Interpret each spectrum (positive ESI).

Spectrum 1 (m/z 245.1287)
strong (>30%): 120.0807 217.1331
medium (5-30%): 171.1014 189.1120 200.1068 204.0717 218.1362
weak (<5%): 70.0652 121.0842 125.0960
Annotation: Fragments with one fitting formula: 120.0807 C8H10N+. Observed at 8.2 min.

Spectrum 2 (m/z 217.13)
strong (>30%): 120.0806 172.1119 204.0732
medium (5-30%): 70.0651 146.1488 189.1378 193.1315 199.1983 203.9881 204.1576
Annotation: Fragments with one fitting formula: 120.0806 C8H10N+, 70.0651 C4H8N+. Observed at 7.1 min.

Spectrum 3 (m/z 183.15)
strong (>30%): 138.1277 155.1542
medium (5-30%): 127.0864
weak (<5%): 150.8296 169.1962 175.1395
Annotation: Fragments with one fitting formula: 155.1542 C9H19N2+, 138.1277 C9H16N+, 127.0864 C6H11N2O+. Observed at 7.4 min.

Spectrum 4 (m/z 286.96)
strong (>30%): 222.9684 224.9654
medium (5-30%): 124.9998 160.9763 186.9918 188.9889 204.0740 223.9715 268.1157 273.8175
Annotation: Reads as inorganic or metal-containing ion. Observed at 7.9 min.

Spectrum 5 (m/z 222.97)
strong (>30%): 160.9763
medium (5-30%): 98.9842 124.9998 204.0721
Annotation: Likely calcium adduct ion: CaC8H6NO2Cl+. Observed at 7.8 min.

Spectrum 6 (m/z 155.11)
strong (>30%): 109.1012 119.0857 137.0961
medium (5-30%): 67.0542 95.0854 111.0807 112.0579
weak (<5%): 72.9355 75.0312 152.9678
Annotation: No annotation. Observed at 9.6 min.

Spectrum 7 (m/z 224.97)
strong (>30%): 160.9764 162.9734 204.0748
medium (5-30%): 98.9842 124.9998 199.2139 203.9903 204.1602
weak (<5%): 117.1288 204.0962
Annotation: Reads as inorganic or metal-containing ion. Observed at 8.0 min.

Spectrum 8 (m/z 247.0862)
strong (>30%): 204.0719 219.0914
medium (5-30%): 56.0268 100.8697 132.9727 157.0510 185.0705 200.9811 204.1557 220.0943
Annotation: No confident match or formula. Observed at 8.1 min.

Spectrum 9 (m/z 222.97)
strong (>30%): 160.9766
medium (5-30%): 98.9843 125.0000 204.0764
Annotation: Likely calcium adduct ion: CaC8H6NO2Cl+. Observed at 8.8 min.

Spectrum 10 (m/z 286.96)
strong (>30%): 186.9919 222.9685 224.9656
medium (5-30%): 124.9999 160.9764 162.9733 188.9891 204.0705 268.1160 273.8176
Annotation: Reads as inorganic or metal-containing ion. Observed at 7.8 min.

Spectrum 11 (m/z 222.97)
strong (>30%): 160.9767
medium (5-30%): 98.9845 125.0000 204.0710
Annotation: Likely calcium adduct ion: CaC8H6NO2Cl+. Observed at 9.4 min.

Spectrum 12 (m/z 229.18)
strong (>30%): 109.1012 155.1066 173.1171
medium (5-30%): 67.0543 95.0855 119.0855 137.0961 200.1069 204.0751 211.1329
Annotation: Fragments with one fitting formula: 173.1171 C9H17O3+, 155.1066 C9H15O2+, 109.1012 C8H13+, 95.0855 C7H11+, 67.0543 C5H7+. Observed at 9.6 min.

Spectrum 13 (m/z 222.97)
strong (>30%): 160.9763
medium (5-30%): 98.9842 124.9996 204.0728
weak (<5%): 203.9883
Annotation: Likely calcium adduct ion: CaC8H6NO2Cl+. Observed at 8.3 min.

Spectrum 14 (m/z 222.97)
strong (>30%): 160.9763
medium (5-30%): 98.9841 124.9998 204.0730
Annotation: Likely calcium adduct ion: CaC8H6NO2Cl+. Observed at 8.3 min.

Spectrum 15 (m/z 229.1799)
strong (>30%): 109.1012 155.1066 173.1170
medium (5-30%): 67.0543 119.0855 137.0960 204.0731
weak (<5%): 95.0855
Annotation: Fragments with one fitting formula: 173.1170 C9H17O3+, 155.1066 C9H15O2+, 109.1012 C8H13+, 67.0543 C5H7+. Observed at 8.0 min.

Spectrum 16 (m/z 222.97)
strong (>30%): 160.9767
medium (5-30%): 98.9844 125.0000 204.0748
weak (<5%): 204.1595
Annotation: Likely calcium adduct ion: CaC8H6NO2Cl+. Observed at 9.0 min.

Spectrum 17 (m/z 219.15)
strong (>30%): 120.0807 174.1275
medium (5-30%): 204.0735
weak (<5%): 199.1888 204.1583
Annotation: Fragments with one fitting formula: 174.1275 C12H16N+, 120.0807 C8H10N+. Observed at 9.3 min.

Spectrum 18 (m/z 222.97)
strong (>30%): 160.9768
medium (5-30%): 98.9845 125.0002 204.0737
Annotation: Likely calcium adduct ion: CaC8H6NO2Cl+. Observed at 9.0 min.

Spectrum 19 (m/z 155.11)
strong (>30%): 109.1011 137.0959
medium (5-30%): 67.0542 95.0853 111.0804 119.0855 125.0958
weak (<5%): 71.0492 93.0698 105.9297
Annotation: No annotation. Observed at 7.9 min.

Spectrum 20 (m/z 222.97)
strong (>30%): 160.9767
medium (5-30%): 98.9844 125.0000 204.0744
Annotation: Likely calcium adduct ion: CaC8H6NO2Cl+. Observed at 8.6 min.

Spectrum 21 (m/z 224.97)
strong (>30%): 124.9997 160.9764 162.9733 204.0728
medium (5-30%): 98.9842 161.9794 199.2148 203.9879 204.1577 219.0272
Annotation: Reads as inorganic or metal-containing ion. Observed at 7.9 min.

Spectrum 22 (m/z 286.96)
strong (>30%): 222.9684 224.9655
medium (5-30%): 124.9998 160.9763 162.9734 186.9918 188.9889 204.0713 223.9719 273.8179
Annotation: Reads as inorganic or metal-containing ion. Observed at 9.7 min.

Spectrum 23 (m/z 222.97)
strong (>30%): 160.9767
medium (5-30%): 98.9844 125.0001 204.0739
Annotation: Likely calcium adduct ion: CaC8H6NO2Cl+. Observed at 8.9 min.

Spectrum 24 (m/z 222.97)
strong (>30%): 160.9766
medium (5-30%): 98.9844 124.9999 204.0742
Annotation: Likely calcium adduct ion: CaC8H6NO2Cl+. Observed at 8.4 min.

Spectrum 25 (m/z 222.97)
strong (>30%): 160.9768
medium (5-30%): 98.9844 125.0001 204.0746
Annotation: Likely calcium adduct ion: CaC8H6NO2Cl+. Observed at 8.5 min.

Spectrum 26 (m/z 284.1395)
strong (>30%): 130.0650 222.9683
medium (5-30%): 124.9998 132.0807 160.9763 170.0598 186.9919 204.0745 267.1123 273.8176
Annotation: Fragments with one fitting formula: 132.0807 C9H10N+, 130.0650 C9H8N+. Observed at 8.3 min.

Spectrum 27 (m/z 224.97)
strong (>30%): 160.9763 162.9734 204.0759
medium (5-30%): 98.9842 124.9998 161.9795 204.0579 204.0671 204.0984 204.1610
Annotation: Reads as inorganic or metal-containing ion. Observed at 9.7 min.

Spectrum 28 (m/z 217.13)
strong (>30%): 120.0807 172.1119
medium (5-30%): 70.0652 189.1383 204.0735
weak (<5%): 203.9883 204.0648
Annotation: Fragments with one fitting formula: 120.0807 C8H10N+, 70.0652 C4H8N+. Observed at 7.5 min.

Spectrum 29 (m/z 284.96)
strong (>30%): 222.9690
medium (5-30%): 125.0002 130.0655 132.0810 160.9768 170.0603 186.9924 267.1130 273.8183
weak (<5%): 204.0746
Annotation: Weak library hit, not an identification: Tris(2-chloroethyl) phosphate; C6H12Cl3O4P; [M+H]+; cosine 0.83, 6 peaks. Observed at 8.5 min.

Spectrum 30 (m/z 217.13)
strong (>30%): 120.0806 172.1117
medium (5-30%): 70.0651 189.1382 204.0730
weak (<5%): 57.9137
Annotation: Fragments with one fitting formula: 120.0806 C8H10N+, 70.0651 C4H8N+. Observed at 7.1 min.

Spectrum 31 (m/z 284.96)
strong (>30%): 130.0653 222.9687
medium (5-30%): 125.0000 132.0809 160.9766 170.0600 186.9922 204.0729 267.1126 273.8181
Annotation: No annotation. Observed at 8.4 min.

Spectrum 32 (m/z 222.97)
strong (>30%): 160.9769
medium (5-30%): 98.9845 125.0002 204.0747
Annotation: Likely calcium adduct ion: CaC8H6NO2Cl+. Observed at 9.1 min.

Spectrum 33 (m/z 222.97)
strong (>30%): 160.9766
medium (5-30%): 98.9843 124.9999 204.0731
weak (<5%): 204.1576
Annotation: Likely calcium adduct ion: CaC8H6NO2Cl+. Observed at 9.5 min.

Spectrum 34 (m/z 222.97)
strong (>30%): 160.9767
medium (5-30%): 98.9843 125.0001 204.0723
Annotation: Likely calcium adduct ion: CaC8H6NO2Cl+. Observed at 7.7 min.

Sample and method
Species named by the depositors: Bacteria
Instrument: LTQ Orbitrap
Study design: Spore-forming bacteria isolated from marine sediments were fermented and their ethyl acetate extracts profiled by LC-HRMS/MS. Molecular networking was used to compare secondary metabolite production between isolation locations and strains, with medium blanks as controls.
Sample: strain: isolate KP123; method: LTQ Orbitrap positive mode; material: fermentation extract (cells and resin, ethyl acetate); medium: ISP-2 broth with sea salt
Project: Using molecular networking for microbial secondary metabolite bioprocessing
